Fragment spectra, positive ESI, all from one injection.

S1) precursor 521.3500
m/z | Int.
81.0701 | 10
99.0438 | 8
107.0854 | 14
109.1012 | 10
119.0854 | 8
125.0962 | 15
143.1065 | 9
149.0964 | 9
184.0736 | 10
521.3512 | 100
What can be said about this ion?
Candidate ion formulas, none certain: C30H49O7+ (100% of fragment height); C27H53O7S+ (100% of fragment height); C29H50N2O4P+ (100% of fragment height). The first would be C30H48O7 as [M+H]+. If C30H49O7+: assigned ions: 149.0964 C10H13O+, 143.1065 C8H15O2+, 119.0854 C9H11+, 109.1012 C8H13+, 107.0854 C8H11+, 99.0438 C5H7O2+, 81.0701 C6H9+. It comes off at 4.2 min.

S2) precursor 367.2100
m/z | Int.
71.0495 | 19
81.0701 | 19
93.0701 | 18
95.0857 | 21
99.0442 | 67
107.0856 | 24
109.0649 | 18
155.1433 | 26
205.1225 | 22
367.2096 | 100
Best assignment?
Ion formula probably C20H31O6+. It comes off at 4.1 min.
Assigned peaks: m/z 367.2096 precursor | m/z 205.1225 C13H17O2+ (C7H14O4 lost) | m/z 155.1433 C10H19O+ | m/z 109.0649 C7H9O+ | m/z 107.0856 C8H11+ | m/z 99.0442 C5H7O2+ | m/z 95.0857 C7H11+ | m/z 93.0701 C7H9+ | m/z 81.0701 C6H9+ | m/z 71.0495 C4H7O+

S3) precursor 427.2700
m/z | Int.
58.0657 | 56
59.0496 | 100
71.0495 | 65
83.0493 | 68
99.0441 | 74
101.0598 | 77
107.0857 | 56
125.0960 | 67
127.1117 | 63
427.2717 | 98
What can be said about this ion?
By mass alone: 107.0857 C8H11+, 101.0598 C5H9O2+, 99.0441 C5H7O2+, 83.0493 C5H7O+, 71.0495 C4H7O+, 59.0496 C3H7O+, 58.0657 C3H8N+. Candidate ion formulas, none certain: C24H35N4O3+ (100% of fragment height). It comes off at 4.0 min.

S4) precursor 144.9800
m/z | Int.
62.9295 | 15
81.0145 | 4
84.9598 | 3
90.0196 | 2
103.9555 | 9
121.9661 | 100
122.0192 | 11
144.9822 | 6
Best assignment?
Likely inorganic or metal-containing ion. It comes off at 4.0 min.

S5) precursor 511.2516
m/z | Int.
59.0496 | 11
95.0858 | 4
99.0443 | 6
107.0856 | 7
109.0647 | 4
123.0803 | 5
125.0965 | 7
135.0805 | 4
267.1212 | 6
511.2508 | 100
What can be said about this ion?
Ion formula probably C24H40NaO10+. It comes off at 4.0 min.
Assigned peaks: m/z 511.2508 precursor | m/z 267.1212 C12H20NaO5+ | m/z 109.0647 C7H9O+ | m/z 107.0856 C8H11+ | m/z 99.0443 C5H7O2+ | m/z 95.0858 C7H11+ | m/z 59.0496 C3H7O+

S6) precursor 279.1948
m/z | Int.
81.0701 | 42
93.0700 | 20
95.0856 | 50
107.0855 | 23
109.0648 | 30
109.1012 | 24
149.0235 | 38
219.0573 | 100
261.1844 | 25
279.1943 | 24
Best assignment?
C17H27O3+; most likely C17H26O3 as [M+H]+. No structure assigned. It comes off at 4.1 min.
Assigned peaks: m/z 279.1943 precursor | m/z 261.1844 C17H25O2+ (H2O lost) | m/z 109.1012 C8H13+ (C9H14O3 lost) | m/z 109.0648 C7H9O+ (C10H18O2 lost) | m/z 107.0855 C8H11+ (C9H16O3 lost) | m/z 95.0856 C7H11+ (C10H16O3 lost) | m/z 93.0700 C7H9+ (C10H18O3 lost) | m/z 81.0701 C6H9+ (C11H18O3 lost)

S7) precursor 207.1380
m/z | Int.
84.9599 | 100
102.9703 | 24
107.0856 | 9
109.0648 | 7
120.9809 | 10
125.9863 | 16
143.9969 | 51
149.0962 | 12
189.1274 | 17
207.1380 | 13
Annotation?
C13H19O2+; most likely C13H18O2 as [M+H]+. No structure assigned. Much of the strong signal is not assigned to this ion. It comes off at 4.0 min.

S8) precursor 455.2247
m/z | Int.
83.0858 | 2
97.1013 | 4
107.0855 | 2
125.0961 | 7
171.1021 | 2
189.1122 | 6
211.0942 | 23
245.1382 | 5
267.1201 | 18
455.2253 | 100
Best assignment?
Ion formula probably C21H36NaO9+. It comes off at 3.9 min.
Assigned peaks: m/z 455.2253 precursor | m/z 267.1201 C12H20NaO5+ (C9H16O4 lost) | m/z 245.1382 C12H21O5+ | m/z 211.0942 C9H16NaO4+ | m/z 189.1122 C9H17O4+ | m/z 171.1021 C9H15O3+ | m/z 107.0855 C8H11+ | m/z 97.1013 C7H13+ | m/z 83.0858 C6H11+

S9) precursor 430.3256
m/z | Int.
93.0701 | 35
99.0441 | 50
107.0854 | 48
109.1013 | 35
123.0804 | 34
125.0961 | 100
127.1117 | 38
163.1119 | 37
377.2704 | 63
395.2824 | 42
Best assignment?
By mass alone: 163.1119 C11H15O+, 109.1013 C8H13+, 107.0854 C8H11+, 93.0701 C7H9+. It comes off at 4.0 min.

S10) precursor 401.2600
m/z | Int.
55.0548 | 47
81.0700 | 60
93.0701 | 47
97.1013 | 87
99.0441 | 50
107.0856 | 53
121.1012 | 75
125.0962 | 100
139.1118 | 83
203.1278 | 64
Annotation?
By mass alone: 107.0856 C8H11+, 99.0441 C5H7O2+, 97.1013 C7H13+, 93.0701 C7H9+, 81.0700 C6H9+, 55.0548 C4H7+. It comes off at 4.1 min.

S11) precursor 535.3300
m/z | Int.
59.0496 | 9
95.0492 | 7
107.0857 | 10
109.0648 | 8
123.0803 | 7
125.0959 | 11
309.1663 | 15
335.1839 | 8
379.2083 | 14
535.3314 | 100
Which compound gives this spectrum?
By mass alone: 107.0857 C8H11+, 95.0492 C6H7O+, 59.0496 C3H7O+. It comes off at 4.0 min.

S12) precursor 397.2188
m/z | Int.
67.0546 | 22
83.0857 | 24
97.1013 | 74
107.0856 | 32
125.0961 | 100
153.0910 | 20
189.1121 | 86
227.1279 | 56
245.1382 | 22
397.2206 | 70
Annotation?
Ion formula probably C19H34NaO7+. Another ion of the same compound would help confirm this. It comes off at 4.0 min.
Assigned peaks: m/z 397.2206 precursor | m/z 245.1382 C12H21O5+ (C7H13NaO2 lost) | m/z 227.1279 C12H19O4+ (C7H15NaO3 lost) | m/z 189.1121 C9H17O4+ | m/z 153.0910 C9H13O2+ | m/z 107.0856 C8H11+ | m/z 97.1013 C7H13+ | m/z 83.0857 C6H11+ | m/z 67.0546 C5H7+

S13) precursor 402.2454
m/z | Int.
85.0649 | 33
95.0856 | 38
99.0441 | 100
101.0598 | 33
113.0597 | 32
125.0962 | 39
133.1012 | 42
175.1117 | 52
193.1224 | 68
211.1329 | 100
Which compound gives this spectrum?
By mass alone: 101.0598 C5H9O2+, 99.0441 C5H7O2+, 95.0856 C7H11+, 85.0649 C5H9O+. It comes off at 4.0 min.

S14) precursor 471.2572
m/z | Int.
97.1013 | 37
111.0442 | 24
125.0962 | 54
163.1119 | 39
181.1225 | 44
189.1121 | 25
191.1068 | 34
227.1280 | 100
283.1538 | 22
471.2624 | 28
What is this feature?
C24H39O9+; most likely C24H38O9 as [M+H]+. No structure assigned. It comes off at 4.1 min.
Assigned peaks: m/z 471.2624 precursor | m/z 283.1538 C15H23O5+ (C9H16O4 lost) | m/z 227.1280 C12H19O4+ | m/z 191.1068 C12H15O2+ | m/z 189.1121 C9H17O4+ | m/z 181.1225 C11H17O2+ | m/z 163.1119 C11H15O+ | m/z 111.0442 C6H7O2+ | m/z 97.1013 C7H13+

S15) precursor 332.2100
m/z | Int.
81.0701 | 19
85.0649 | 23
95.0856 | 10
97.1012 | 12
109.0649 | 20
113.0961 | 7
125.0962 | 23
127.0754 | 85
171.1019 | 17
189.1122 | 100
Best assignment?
By mass alone: 109.0649 C7H9O+, 97.1012 C7H13+, 95.0856 C7H11+, 85.0649 C5H9O+, 81.0701 C6H9+. It comes off at 4.1 min.

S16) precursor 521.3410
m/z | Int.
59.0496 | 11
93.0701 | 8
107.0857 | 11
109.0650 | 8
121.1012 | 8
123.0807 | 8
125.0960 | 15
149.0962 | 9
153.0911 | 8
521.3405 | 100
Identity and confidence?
By mass alone: 149.0962 C10H13O+, 109.0650 C7H9O+, 107.0857 C8H11+, 93.0701 C7H9+, 59.0496 C3H7O+. Candidate ion formulas, none certain: C29H49N2O4S+ (100% of fragment height); C37H45O2+ (100% of fragment height). It comes off at 4.0 min.

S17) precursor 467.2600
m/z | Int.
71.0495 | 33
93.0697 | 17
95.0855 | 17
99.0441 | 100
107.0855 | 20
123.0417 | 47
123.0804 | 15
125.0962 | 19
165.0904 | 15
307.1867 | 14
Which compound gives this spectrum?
By mass alone: 107.0855 C8H11+, 95.0855 C7H11+, 93.0697 C7H9+, 71.0495 C4H7O+. Candidate ion formulas, none certain: C23H40NaO8+ (100% of fragment height). It comes off at 4.0 min.

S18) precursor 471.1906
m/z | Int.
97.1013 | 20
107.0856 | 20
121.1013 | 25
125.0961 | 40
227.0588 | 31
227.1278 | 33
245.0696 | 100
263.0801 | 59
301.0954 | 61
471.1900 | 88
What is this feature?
By mass alone: 107.0856 C8H11+, 97.1013 C7H13+. Candidate ion formulas, none certain: C28H27N2O5+ (100% of fragment height). It comes off at 4.0 min.

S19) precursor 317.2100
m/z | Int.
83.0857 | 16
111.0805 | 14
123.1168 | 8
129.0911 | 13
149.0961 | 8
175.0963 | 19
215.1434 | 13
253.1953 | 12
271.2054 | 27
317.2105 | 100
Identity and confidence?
Ion formula probably C20H29O3+. It comes off at 4.1 min.
Assigned peaks: m/z 317.2105 precursor | m/z 271.2054 C19H27O+ (CH2O2 lost) | m/z 253.1953 C19H25+ (CH2O2 + H2O lost) | m/z 215.1434 C15H19O+ (C5H10O2 lost) | m/z 149.0961 C10H13O+ (C10H16O2 lost) | m/z 129.0911 C7H13O2+ (C13H16O lost) | m/z 123.1168 C9H15+ (C11H14O3 lost) | m/z 111.0805 C7H11O+ | m/z 83.0857 C6H11+

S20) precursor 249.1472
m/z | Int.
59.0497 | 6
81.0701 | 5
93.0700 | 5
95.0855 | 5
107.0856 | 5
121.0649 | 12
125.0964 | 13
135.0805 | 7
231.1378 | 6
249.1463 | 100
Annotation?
Neutral losses: H2O to 231.1378. Candidate ion formulas, none certain: C15H21O3+ (95% of fragment height). If C15H21O3+: assigned ions: 231.1378 C15H19O2+, 121.0649 C8H9O+, 107.0856 C8H11+, 95.0855 C7H11+, 93.0700 C7H9+, 81.0701 C6H9+, 59.0497 C3H7O+. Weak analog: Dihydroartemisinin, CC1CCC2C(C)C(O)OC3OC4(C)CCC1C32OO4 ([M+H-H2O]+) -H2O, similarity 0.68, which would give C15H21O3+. It comes off at 4.1 min.

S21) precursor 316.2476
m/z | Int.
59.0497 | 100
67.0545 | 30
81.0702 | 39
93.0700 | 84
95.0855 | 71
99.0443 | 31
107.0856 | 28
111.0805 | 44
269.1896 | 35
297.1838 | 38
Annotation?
The ion is C17H34NO4+. This scan alone may not settle the call. It comes off at 3.9 min.
Assigned peaks: m/z 111.0805 C7H11O+ | m/z 107.0856 C8H11+ | m/z 99.0443 C5H7O2+ | m/z 95.0855 C7H11+ | m/z 93.0700 C7H9+ | m/z 81.0702 C6H9+ | m/z 67.0545 C5H7+ | m/z 59.0497 C3H7O+

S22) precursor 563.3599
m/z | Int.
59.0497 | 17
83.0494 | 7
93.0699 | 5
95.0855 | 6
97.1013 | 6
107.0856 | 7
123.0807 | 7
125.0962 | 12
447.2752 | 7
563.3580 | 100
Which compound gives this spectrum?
By mass alone: 107.0856 C8H11+, 97.1013 C7H13+, 95.0855 C7H11+, 93.0699 C7H9+, 83.0494 C5H7O+, 59.0497 C3H7O+. Candidate ion formulas, none certain: C32H51O8+ (100% of fragment height). It comes off at 4.1 min.

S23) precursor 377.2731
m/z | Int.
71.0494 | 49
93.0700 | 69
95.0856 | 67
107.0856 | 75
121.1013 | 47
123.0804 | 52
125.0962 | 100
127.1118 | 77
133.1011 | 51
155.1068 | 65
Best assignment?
Candidate ion formulas, none certain: C20H41O4S+ (100% of fragment height). The first would be C20H40O4S as [M+H]+. If C20H41O4S+: fragment formulas: 155.1068 C9H15O2+, 127.1118 C8H15O+, 107.0856 C8H11+, 95.0856 C7H11+, 93.0700 C7H9+, 71.0494 C4H7O+. It comes off at 4.1 min.

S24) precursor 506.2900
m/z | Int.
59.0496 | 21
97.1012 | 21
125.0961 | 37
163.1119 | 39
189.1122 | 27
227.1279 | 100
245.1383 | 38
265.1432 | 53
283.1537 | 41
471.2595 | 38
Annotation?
By mass alone: 163.1119 C11H15O+, 97.1012 C7H13+, 59.0496 C3H7O+. It comes off at 3.9 min.

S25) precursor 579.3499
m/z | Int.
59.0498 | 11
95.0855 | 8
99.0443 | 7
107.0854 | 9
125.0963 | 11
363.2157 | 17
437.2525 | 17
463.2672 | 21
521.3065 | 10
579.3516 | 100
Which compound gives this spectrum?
By mass alone: 107.0854 C8H11+, 99.0443 C5H7O2+, 95.0855 C7H11+, 59.0498 C3H7O+. Candidate ion formulas, none certain: C30H52NaO9+ (100% of fragment height); C32H51O9+ (95% of fragment height). It comes off at 4.1 min.

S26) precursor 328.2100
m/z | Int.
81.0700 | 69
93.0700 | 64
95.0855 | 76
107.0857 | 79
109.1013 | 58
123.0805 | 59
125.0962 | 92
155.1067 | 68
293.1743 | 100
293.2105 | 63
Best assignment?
Ion formula probably C17H30NO5+. It comes off at 4.0 min.
Assigned peaks: m/z 293.1743 C17H25O4+ (H2O + NH3 lost) | m/z 155.1067 C9H15O2+ (C8H15NO3 lost) | m/z 109.1013 C8H13+ | m/z 107.0857 C8H11+ | m/z 95.0855 C7H11+ | m/z 93.0700 C7H9+ | m/z 81.0700 C6H9+

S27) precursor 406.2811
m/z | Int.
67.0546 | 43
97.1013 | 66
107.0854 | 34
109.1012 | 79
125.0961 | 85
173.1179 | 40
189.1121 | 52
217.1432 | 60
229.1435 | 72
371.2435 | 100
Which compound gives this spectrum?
C20H40NO7+; most likely C20H36O7 as [M+NH4]+. No structure assigned. This scan alone may not settle the call. It comes off at 4.1 min.
Assigned peaks: m/z 371.2435 C20H35O6+ (H2O + NH3 lost) | m/z 229.1435 C12H21O4+ (C8H19NO3 lost) | m/z 217.1432 C11H21O4+ (C9H19NO3 lost) | m/z 189.1121 C9H17O4+ | m/z 173.1179 C9H17O3+ | m/z 109.1012 C8H13+ | m/z 107.0854 C8H11+ | m/z 97.1013 C7H13+ | m/z 67.0546 C5H7+

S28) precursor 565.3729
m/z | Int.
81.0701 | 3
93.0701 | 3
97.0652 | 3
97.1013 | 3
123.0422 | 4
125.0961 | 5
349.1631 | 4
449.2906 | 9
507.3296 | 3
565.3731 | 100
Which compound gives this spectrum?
Ion formula probably C32H53O8+. It comes off at 4.0 min.
Assigned peaks: m/z 565.3731 precursor | m/z 507.3296 C29H47O7+ (C3H6O lost) | m/z 449.2906 C26H41O6+ (C6H12O2 lost) | m/z 349.1631 C19H25O6+ | m/z 97.1013 C7H13+ | m/z 97.0652 C6H9O+ | m/z 93.0701 C7H9+ | m/z 81.0701 C6H9+

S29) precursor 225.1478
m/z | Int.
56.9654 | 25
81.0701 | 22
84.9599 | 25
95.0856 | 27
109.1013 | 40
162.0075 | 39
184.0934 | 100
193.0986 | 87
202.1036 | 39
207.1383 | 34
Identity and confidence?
C13H21O3+; most likely C13H20O3 as [M+H]+. No structure assigned. Much of the strong signal is not assigned to this ion. It comes off at 4.1 min.

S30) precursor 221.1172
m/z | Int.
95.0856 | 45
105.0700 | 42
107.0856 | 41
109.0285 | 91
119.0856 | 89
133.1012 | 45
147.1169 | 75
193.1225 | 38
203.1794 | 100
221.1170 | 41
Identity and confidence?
The ion is C13H17O3+. It comes off at 3.9 min.
Assigned peaks: m/z 221.1170 precursor | m/z 193.1225 C12H17O2+ (CO lost) | m/z 147.1169 C11H15+ (C2H2O3 lost) | m/z 119.0856 C9H11+ (C4H6O3 lost) | m/z 109.0285 C6H5O2+ (C7H12O lost) | m/z 107.0856 C8H11+ (C5H6O3 lost) | m/z 105.0700 C8H9+ (C5H8O3 lost) | m/z 95.0856 C7H11+ (C6H6O3 lost)

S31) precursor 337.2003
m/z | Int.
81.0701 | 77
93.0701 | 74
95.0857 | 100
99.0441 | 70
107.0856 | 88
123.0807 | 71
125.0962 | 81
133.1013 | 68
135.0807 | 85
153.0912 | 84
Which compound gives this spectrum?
The ion is C19H29O5+. This scan alone may not settle the call. It comes off at 4.1 min.
Assigned peaks: m/z 153.0912 C9H13O2+ (C10H16O3 lost) | m/z 107.0856 C8H11+ | m/z 99.0441 C5H7O2+ | m/z 95.0857 C7H11+ | m/z 93.0701 C7H9+ | m/z 81.0701 C6H9+

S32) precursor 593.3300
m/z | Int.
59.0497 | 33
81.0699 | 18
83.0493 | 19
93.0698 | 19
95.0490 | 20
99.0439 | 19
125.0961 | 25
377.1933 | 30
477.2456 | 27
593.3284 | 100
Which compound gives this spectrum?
Ion formula probably C30H50NaO10+. It comes off at 4.0 min.
Assigned peaks: m/z 593.3284 precursor | m/z 477.2456 C24H38NaO8+ (C6H12O2 lost) | m/z 377.1933 C19H30NaO6+ | m/z 99.0439 C5H7O2+ | m/z 95.0490 C6H7O+ | m/z 93.0698 C7H9+ | m/z 83.0493 C5H7O+ | m/z 81.0699 C6H9+ | m/z 59.0497 C3H7O+

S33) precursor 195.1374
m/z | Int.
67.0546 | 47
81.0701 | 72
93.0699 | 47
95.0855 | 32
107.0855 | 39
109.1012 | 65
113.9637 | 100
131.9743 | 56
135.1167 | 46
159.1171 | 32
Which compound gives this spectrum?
The ion is C12H19O2+. It comes off at 4.0 min.
Assigned peaks: m/z 159.1171 C12H15+ (2 H2O lost) | m/z 135.1167 C10H15+ (C2H4O2 lost) | m/z 109.1012 C8H13+ (C4H6O2 lost) | m/z 107.0855 C8H11+ (C4H8O2 lost) | m/z 95.0855 C7H11+ (C5H8O2 lost) | m/z 93.0699 C7H9+ (C5H10O2 lost) | m/z 81.0701 C6H9+ (C6H10O2 lost) | m/z 67.0546 C5H7+ (C7H12O2 lost)

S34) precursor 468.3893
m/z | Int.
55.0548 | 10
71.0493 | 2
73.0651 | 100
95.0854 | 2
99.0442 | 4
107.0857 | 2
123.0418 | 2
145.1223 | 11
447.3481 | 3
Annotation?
Ion formula probably C24H54NO7+. It comes off at 4.1 min.
Chance of each structure for C24H50O7 [M+NH4]+: 49% OCCCCOCCCCOCCCCOCCCCOCCCCOCCCCO | 51% other
Assigned peaks: m/z 145.1223 C8H17O2+ | m/z 99.0442 C5H7O2+ | m/z 73.0651 C4H9O+ | m/z 55.0548 C4H7+

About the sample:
Source: Homo sapiens
Acquired on: Q Exactive
Sample metadata: clinical group: healthy; method: C18 positive ESI, Q Exactive; extract: ethanol-water (9:1); material: oral cavity
Dataset: Amerindians UrbanizationGradient
